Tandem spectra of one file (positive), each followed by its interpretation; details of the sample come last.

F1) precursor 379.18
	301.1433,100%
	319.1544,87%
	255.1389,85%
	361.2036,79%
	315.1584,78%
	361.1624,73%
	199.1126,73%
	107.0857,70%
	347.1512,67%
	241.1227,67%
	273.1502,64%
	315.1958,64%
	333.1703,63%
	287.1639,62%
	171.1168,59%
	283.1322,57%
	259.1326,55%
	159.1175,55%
Probably not a sample metabolite as such: calcium adduct ion, CaC16H34NO4Cl+. (p = 0.55). Observed at 7.7 min.

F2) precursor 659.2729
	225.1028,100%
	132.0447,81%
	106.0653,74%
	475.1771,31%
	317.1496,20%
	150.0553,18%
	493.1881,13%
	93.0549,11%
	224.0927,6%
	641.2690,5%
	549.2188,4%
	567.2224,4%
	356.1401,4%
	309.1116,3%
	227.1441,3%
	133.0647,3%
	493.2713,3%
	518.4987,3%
Fragments with one fitting formula: 106.0653 C7H8N+, 93.0549 C3H9O3+. Observed at 7.7 min.

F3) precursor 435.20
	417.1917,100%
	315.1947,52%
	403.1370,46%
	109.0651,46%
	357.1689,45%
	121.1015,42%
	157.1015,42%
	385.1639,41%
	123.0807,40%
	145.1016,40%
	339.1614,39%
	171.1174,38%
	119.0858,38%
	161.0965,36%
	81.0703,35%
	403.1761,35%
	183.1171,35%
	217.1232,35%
Fragments with one fitting formula: 171.1174 C13H15+, 123.0807 C8H11O+, 121.1015 C9H13+, 119.0858 C9H11+, 109.0651 C7H9O+, 81.0703 C6H9+. Observed at 7.8 min.

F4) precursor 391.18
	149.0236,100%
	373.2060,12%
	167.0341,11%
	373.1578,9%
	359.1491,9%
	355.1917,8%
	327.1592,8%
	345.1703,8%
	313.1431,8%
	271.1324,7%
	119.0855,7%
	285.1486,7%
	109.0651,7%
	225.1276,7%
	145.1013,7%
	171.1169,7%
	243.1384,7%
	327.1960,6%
Fragments with one fitting formula: 171.1169 C13H15+, 119.0855 C9H11+, 109.0651 C7H9O+. Observed at 7.8 min.

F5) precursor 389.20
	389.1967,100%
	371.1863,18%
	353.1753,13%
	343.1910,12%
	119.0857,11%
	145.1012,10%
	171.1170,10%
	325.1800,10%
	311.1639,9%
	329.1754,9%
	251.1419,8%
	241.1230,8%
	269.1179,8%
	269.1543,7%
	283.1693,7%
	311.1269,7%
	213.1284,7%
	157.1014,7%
Fragments with one fitting formula: 171.1170 C13H15+, 119.0857 C9H11+. Observed at 7.8 min.

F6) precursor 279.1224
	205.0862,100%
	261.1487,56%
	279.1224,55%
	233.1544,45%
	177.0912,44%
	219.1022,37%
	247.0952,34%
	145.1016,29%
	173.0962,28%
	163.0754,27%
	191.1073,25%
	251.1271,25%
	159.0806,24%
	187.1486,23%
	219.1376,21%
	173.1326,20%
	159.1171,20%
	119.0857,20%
Fragments with one fitting formula: 173.1326 C13H17+, 159.1171 C12H15+, 119.0857 C9H11+. Observed at 7.8 min.

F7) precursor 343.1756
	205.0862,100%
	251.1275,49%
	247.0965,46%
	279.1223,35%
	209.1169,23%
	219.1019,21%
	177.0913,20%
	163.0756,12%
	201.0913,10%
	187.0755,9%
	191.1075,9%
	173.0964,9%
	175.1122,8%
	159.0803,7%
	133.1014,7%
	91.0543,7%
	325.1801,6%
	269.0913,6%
Fragments with one fitting formula: 91.0543 C7H7+. Observed at 7.8 min.

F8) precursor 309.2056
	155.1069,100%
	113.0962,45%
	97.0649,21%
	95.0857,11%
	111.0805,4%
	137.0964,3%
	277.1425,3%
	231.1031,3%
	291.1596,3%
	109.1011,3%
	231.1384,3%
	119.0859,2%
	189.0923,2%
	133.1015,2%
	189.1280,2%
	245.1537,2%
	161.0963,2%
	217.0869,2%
Possibly a dimer of the ion at 155.1069. Fragments with one fitting formula: 155.1069 C9H15O2+, 113.0962 C7H13O+, 97.0649 C6H9O+, 95.0857 C7H11+. Observed at 7.8 min.

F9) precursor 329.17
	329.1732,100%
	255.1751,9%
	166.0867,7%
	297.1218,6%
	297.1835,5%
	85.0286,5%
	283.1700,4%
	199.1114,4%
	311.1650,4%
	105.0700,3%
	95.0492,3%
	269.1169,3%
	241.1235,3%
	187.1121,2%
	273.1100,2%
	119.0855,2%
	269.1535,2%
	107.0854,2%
Fragments with one fitting formula: 166.0867 C9H12NO2+, 119.0855 C9H11+, 107.0854 C8H11+, 105.0700 C8H9+, 95.0492 C6H7O+, 85.0286 C4H5O2+. Observed at 7.8 min.

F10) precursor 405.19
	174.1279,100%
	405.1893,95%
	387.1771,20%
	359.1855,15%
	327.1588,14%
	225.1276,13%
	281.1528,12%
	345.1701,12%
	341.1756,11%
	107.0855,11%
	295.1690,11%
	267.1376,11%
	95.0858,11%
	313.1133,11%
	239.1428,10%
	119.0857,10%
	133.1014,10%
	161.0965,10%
Fragments with one fitting formula: 174.1279 C12H16N+, 119.0857 C9H11+, 107.0855 C8H11+, 95.0858 C7H11+. Observed at 7.9 min.

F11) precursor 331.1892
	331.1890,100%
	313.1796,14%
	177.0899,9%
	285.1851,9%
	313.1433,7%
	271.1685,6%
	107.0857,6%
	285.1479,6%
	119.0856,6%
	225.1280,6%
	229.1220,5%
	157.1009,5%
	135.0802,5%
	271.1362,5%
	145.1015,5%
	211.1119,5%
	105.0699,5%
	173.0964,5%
Fragments with one fitting formula: 135.0802 C9H11O+, 119.0856 C9H11+, 107.0857 C8H11+, 105.0699 C8H9+. Observed at 7.9 min.

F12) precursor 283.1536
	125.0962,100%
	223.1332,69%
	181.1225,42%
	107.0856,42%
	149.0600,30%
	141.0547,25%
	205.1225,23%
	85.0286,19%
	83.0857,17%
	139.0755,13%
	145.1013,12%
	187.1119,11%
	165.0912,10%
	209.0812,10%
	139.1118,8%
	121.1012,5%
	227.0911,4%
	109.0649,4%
Fragments with one fitting formula: 141.0547 C7H9O3+, 139.1118 C9H15O+, 125.0962 C8H13O+, 107.0856 C8H11+, 85.0286 C4H5O2+, 83.0857 C6H11+. Observed at 7.9 min.

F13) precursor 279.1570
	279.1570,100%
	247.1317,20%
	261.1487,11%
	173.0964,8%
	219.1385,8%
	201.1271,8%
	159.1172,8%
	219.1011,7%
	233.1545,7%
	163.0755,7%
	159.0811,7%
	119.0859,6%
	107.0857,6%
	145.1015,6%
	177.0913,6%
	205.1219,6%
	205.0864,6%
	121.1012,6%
Fragments with one fitting formula: 121.1012 C9H13+, 107.0857 C8H11+. Observed at 7.9 min.

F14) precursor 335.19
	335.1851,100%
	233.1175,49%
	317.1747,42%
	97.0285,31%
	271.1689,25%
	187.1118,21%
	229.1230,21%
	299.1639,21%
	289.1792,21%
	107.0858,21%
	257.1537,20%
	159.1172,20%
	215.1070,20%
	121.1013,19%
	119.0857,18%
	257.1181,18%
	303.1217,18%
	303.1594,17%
Probably not a sample metabolite as such: calcium adduct ion, CaC18H31O3+. (p = 0.53). Observed at 7.9 min.

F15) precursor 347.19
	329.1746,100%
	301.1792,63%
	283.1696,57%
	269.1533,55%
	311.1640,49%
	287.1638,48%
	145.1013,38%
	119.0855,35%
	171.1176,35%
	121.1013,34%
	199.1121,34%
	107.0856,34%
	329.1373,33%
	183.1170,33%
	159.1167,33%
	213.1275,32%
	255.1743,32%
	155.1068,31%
Probably not a sample metabolite as such: calcium adduct ion, CaC16H34NO2Cl+. (p = 0.62). Observed at 7.9 min.

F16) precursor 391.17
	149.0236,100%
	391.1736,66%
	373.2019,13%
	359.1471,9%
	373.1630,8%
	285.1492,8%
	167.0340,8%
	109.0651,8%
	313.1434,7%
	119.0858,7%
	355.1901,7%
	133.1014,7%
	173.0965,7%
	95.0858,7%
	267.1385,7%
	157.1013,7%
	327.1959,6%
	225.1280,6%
Fragments with one fitting formula: 119.0858 C9H11+, 109.0651 C7H9O+, 95.0858 C7H11+. Observed at 8.0 min.

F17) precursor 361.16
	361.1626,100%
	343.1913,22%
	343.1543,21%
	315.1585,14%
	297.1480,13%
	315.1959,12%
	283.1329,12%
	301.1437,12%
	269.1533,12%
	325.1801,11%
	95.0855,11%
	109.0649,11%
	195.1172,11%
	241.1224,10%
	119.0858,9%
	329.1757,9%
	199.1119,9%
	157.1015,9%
Probably not a sample metabolite as such: calcium adduct ion, CaC15H31NO4S+. (p = 0.52). Observed at 8.0 min.

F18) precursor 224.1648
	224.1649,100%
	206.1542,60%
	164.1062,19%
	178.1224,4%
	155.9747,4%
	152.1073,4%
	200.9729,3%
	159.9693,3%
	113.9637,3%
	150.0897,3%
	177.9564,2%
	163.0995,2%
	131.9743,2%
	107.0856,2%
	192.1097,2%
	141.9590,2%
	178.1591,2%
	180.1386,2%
Fragments with one fitting formula: 152.1073 C9H14NO+. Observed at 8.0 min.

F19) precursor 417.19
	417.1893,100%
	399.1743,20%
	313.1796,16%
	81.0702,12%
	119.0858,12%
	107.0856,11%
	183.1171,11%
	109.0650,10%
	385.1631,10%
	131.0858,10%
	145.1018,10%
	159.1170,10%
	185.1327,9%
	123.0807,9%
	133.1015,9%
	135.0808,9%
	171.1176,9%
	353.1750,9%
Fragments with one fitting formula: 171.1176 C13H15+, 159.1170 C12H15+, 135.0808 C9H11O+, 131.0858 C10H11+, 123.0807 C8H11O+, 119.0858 C9H11+, 109.0650 C7H9O+, 107.0856 C8H11+, 81.0702 C6H9+. Observed at 8.0 min.

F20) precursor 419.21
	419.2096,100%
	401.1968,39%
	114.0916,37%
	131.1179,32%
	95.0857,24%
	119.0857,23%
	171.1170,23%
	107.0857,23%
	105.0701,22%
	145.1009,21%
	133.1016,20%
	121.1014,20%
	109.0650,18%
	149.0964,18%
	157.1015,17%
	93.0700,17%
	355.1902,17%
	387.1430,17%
Fragments with one fitting formula: 171.1170 C13H15+, 149.0964 C10H13O+, 131.1179 C6H15N2O+, 121.1014 C9H13+, 119.0857 C9H11+, 114.0916 C6H12NO+, 109.0650 C7H9O+, 107.0857 C8H11+, 105.0701 C8H9+, 95.0857 C7H11+, 93.0700 C7H9+. Observed at 8.0 min.

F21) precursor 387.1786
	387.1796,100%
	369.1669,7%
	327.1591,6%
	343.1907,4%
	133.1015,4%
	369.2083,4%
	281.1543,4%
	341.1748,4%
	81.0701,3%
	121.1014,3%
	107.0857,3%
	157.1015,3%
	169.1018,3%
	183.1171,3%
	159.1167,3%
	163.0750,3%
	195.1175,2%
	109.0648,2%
Fragments with one fitting formula: 169.1018 C13H13+, 159.1167 C12H15+, 121.1014 C9H13+, 109.0648 C7H9O+, 107.0857 C8H11+, 81.0701 C6H9+. Observed at 8.0 min.

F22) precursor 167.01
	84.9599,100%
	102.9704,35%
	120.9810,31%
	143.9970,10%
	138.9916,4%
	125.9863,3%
Probably not a sample metabolite as such: calcium adduct ion, CaC3H8N2O2Na+. (p = 0.86). Observed at 8.1 min.

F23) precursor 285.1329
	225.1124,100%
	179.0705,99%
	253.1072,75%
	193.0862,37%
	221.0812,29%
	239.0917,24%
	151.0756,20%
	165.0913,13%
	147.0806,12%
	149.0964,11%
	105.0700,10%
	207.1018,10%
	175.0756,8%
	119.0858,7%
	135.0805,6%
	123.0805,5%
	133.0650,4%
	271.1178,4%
Fragments with one fitting formula: 165.0913 C10H13O2+, 151.0756 C9H11O2+, 149.0964 C10H13O+, 135.0805 C9H11O+, 119.0858 C9H11+, 105.0700 C8H9+. Observed at 8.1 min.

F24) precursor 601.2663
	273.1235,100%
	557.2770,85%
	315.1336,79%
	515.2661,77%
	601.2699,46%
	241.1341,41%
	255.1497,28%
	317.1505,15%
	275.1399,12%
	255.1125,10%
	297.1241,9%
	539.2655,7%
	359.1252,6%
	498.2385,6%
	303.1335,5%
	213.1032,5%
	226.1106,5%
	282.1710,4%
Not annotated. Observed at 8.1 min.

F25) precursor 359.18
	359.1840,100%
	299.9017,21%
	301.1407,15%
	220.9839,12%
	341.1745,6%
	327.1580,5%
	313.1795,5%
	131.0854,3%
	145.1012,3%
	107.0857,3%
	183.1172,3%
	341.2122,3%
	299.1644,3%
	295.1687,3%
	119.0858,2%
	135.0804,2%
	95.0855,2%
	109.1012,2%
Fragments with one fitting formula: 135.0804 C9H11O+, 131.0854 C10H11+, 119.0858 C9H11+, 109.1012 C8H13+, 107.0857 C8H11+, 95.0855 C7H11+. Observed at 8.2 min.

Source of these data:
Source given for the study: environmental samples
Instrument: Q Exactive
Extract: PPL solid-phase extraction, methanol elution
Material: seawater dissolved organic matter
Latitude and longitude as deposited: 34.85 N, 121.52 W
Method: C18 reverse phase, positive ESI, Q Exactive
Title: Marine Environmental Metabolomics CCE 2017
